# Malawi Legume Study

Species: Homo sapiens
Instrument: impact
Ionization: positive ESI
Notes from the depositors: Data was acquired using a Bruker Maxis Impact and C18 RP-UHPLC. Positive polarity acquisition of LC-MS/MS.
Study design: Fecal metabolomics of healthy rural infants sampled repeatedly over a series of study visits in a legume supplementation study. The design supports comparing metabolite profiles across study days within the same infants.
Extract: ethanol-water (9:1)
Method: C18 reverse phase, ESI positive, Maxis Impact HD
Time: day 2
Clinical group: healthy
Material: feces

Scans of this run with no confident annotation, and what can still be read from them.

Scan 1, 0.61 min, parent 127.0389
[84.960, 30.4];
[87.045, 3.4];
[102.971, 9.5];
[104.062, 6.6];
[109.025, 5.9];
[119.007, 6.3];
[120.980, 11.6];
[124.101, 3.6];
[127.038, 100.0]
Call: Likely inorganic or metal-containing ion. Estimated probability 0.80.

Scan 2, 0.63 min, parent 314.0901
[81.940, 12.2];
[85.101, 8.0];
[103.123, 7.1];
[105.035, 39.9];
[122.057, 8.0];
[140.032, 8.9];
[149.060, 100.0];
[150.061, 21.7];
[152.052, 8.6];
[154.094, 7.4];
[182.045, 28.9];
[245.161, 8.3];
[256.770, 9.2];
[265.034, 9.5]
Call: By mass alone: 103.123 C5H15N2+, 85.101 C6H13+. No confident formula. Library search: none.

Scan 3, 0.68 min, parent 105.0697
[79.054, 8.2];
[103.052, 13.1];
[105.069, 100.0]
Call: Ion formula C8H9+; adduct and structure open. This scan alone may not settle the call.

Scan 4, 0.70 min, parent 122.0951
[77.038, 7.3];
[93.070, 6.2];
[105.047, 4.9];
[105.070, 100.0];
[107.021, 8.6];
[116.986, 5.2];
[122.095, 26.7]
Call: Tentative composition C8H12N+. Estimated probability 0.78.
Peaks:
  122.095 = C8H12N+ precursor
  105.070 = C8H9+
  93.070 = C7H9+
  77.038 = C6H5+

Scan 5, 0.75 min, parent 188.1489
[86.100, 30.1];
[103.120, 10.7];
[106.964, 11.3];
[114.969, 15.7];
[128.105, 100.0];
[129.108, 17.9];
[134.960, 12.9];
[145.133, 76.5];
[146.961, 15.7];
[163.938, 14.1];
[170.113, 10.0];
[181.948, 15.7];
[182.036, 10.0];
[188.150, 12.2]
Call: No confident formula. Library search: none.

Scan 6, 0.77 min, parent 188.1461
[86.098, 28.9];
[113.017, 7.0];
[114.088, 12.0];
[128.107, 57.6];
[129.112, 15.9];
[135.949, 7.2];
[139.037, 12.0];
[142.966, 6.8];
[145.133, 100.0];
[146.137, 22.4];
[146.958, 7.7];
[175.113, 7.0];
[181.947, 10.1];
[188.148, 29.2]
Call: No confident formula. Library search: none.

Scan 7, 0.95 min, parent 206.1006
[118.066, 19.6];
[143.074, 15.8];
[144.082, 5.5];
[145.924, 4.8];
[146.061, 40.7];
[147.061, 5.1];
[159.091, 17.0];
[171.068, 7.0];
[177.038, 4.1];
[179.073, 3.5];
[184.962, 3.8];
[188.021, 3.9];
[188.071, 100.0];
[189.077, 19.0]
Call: Tentative composition C8H16NO5+. The call may need more than this one scan. Some main peaks are unassigned, so the spectrum may be mixed.

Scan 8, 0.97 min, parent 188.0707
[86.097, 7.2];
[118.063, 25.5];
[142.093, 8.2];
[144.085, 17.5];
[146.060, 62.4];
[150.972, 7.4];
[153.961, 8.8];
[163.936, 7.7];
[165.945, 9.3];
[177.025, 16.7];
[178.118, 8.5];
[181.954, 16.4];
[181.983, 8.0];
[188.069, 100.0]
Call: Ion formula C11H10NO2+; adduct and structure open.

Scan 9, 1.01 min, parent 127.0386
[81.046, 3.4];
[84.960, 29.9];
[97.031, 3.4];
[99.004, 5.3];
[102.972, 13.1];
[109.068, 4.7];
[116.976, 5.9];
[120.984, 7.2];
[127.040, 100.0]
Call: Tentative composition C6H7O3+. This scan alone may not settle the call.

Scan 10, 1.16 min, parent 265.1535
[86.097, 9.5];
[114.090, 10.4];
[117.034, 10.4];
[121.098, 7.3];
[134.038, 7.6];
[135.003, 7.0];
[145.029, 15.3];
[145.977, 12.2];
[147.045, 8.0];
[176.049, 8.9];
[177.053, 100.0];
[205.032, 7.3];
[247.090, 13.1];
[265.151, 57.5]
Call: By mass alone: 86.097 C5H12N+. Candidate ion formulas, none certain: C14H21N2O3+ (44% of fragment height). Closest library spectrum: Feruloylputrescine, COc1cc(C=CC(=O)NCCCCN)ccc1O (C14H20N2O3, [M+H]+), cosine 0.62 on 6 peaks; too weak to name it.

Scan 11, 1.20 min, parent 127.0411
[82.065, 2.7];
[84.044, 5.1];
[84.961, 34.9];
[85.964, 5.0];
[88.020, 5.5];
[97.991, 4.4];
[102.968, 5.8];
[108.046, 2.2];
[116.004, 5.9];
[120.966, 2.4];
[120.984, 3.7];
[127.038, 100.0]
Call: No confident formula. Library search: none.

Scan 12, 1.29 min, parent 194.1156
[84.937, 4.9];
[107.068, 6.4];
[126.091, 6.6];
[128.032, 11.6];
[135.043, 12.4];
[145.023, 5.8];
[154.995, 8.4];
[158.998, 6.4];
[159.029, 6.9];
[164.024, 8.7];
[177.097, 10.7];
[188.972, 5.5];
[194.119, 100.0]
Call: Tentative composition C11H16NO2+. This scan alone may not settle the call.

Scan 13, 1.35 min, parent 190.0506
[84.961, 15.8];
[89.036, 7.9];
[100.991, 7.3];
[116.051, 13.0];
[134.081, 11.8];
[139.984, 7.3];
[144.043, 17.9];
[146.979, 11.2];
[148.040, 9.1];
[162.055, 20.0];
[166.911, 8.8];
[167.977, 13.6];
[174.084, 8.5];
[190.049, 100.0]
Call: C10H8NO3+; most likely C10H7NO3 as [M+H]+. No structure assigned.

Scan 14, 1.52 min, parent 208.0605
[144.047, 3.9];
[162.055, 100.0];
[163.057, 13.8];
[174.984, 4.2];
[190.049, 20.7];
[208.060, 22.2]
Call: C10H10NO4+; most likely C10H9NO4 as [M+H]+. No structure assigned. This scan alone may not settle the call. Estimated probability 0.92.
Peaks:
  208.060 = C10H10NO4+ precursor
  190.049 = C10H8NO3+
  162.055 = C9H8NO2+

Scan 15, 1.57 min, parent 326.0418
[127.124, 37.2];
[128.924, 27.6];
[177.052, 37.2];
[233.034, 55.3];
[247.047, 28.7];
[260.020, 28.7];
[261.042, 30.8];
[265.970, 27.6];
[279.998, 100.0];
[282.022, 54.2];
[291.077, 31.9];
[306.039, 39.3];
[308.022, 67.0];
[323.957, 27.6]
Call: Precursor loses C2H6O to 279.998. No confident formula. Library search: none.
